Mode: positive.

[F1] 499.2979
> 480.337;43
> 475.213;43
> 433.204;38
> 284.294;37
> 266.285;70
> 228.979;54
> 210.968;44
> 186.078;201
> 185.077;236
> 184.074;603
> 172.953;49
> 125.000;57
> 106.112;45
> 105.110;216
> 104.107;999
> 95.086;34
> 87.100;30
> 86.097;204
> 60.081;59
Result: Low-mass fragments fit 104.107 C5H14NO+, 86.097 C5H12N+, 60.081 C3H10N+. RT = 380 s

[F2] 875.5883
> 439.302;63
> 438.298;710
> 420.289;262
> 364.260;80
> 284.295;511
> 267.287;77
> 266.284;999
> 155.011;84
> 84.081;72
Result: Best ion formula, uncertain: C42H89N2O12P2+. Estimated probability 0.58. RT = 380 s.
Peak assignments: 84.081: C5H10N+ | 155.011: C3H8O5P+ | 266.284: C18H36N+ | 284.295: C18H38NO+ | 364.260: C18H39NO4P+ | 438.298: C21H45NO6P+

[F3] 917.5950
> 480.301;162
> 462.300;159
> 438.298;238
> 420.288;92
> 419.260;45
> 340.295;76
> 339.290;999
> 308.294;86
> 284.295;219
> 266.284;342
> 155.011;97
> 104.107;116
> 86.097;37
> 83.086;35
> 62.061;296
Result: Low-mass fragments fit 104.107 C5H14NO+, 62.061 C2H8NO+. RT = 380 s

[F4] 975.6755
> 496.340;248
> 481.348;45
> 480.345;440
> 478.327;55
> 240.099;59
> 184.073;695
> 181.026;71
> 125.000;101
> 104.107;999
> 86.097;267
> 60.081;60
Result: Low-mass fragments fit 104.107 C5H14NO+, 86.097 C5H12N+, 60.081 C3H10N+. RT = 381 s

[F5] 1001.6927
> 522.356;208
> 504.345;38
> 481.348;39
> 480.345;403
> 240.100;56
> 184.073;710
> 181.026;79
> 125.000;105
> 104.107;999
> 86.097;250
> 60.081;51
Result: Low-mass fragments fit 104.107 C5H14NO+, 86.097 C5H12N+, 60.081 C3H10N+. RT = 381 s

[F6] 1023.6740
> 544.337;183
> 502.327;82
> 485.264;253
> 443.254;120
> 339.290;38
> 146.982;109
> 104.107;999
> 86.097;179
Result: Low-mass fragments fit 104.107 C5H14NO+, 86.097 C5H12N+. RT = 382 s

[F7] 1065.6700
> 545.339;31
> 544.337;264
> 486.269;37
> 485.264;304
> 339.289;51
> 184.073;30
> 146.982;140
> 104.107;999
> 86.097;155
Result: Low-mass fragments fit 104.107 C5H14NO+, 86.097 C5H12N+. RT = 382 s

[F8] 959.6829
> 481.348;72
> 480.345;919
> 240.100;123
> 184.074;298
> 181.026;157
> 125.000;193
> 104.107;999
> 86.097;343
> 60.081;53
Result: Best ion formula, uncertain: C48H101N2O12P2+. Estimated probability 0.69. RT = 382 s.
Peak assignments: 60.081: C3H10N+ | 86.097: C5H12N+ | 104.107: C5H14NO+ | 125.000: C2H6O4P+ | 181.026: C5H10O5P+ | 184.074: C5H15NO4P+ | 240.100: C8H19NO5P+ | 480.345: C24H51NO6P+

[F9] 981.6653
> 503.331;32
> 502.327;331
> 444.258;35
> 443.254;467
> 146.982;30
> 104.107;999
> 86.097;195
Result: A weak lead: LPC O-16:1, C24H50NO6P, [2M+Na]+. This ion alone may not settle the call. Estimated probability 0.69. RT = 383 s.
Peak assignments: 86.097: C5H12N+ | 104.107: C5H14NO+ | 502.327: C24H50NNaO6P+

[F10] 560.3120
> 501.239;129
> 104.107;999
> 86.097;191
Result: Likely the lipid LPC 18:1 (C26H52NO7P, [M+K]+). Estimated probability 0.88. RT = 385 s.
Peak assignments: 86.097: C5H12N+ | 104.107: C5H14NO+ | 501.239: C23H43KO7P+

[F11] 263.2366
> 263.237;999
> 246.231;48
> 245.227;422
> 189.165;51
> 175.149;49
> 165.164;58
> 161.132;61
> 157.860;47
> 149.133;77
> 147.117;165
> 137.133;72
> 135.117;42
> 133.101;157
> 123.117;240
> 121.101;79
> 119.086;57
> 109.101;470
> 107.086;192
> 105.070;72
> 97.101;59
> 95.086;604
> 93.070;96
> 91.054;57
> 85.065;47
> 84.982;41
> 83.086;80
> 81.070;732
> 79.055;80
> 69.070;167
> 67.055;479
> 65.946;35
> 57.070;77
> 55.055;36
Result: The ion is C18H31O+. Likely class: Fatty Acyls. Estimated probability 1.00. RT = 386 s.
Peak assignments: 55.055: C4H7+ | 57.070: C4H9+ | 67.055: C5H7+ | 69.070: C5H9+ | 79.055: C6H7+ | 81.070: C6H9+ | 83.086: C6H11+ | 85.065: C5H9O+ | 91.054: C7H7+ | 93.070: C7H9+ | 95.086: C7H11+ | 97.101: C7H13+ | 105.070: C8H9+ | 107.086: C8H11+ | 109.101: C8H13+ | 119.086: C9H11+ | 121.101: C9H13+ | 123.117: C9H15+ | 133.101: C10H13+ | 135.117: C10H15+ | 137.133: C10H17+ | 147.117: C11H15+ | 149.133: C11H17+ | 161.132: C12H17+ | 165.164: C12H21+ | 175.149: C13H19+ | 189.165: C14H21+ | 245.227: C18H29+ | 263.237: C18H31O+ (precursor)

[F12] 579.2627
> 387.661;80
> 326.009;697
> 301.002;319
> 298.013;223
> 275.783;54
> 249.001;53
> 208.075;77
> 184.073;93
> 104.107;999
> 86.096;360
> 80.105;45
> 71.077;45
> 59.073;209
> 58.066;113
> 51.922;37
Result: Low-mass fragments fit 104.107 C5H14NO+, 86.096 C5H12N+, 58.066 C3H8N+. RT = 386 s

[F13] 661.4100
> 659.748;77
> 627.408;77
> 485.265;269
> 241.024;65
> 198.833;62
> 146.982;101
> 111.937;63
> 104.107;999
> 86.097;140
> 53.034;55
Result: Low-mass fragments fit 104.107 C5H14NO+, 86.097 C5H12N+. RT = 387 s

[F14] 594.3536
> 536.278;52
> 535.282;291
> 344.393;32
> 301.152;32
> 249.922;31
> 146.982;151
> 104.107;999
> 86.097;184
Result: A weak lead: LPC 22:4, C30H54NO7P, [M+Na]+. Estimated probability 0.62. RT = 388 s.
Peak assignments: 86.097: C5H12N+ | 104.107: C5H14NO+ | 146.982: C2H5NaO4P+ | 535.282: C27H45NaO7P+

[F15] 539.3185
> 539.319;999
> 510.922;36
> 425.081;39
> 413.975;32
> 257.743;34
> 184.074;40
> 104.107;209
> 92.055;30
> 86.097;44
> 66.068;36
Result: Low-mass fragments fit 104.107 C5H14NO+, 86.097 C5H12N+. RT = 389 s

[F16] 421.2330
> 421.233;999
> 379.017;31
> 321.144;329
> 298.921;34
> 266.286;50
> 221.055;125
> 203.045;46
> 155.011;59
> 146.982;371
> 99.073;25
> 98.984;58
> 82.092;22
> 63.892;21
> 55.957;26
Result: Likely Tri(butoxyethyl)phosphate, CCCCOCCOP(=O)(OCCOCCCC)OCCOCCCC (C18H39O7P, [M+Na]+). Likely class: Organic phosphoric acids and derivatives. Estimated probability 0.83. RT = 389 s.
Peak assignments: 146.982: C2H5NaO4P+ | 203.045: C6H13NaO4P+ | 221.055: C6H15NaO5P+ | 321.144: C12H27NaO6P+ | 421.233: C18H39NaO7P+ (precursor)
Candidates for C18H39O7P [M+Na]+, with the chance of each: Tri(butoxyethyl)phosphate, CCCCOCCOP(=O)(OCCOCCCC)OCCOCCCC: 83% | tris[2-(2-methylpropoxy)ethyl] phosphate, CC(C)COCCOP(=O)(OCCOCC(C)C)OCCOCC(C)C: 3% | something else: 14%

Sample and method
Sample origin: Mus musculus
MS platform: Q Exactive
Sample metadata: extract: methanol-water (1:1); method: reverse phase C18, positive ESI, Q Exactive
Study: ABX 3D Mouse Plates 1-16
MassIVE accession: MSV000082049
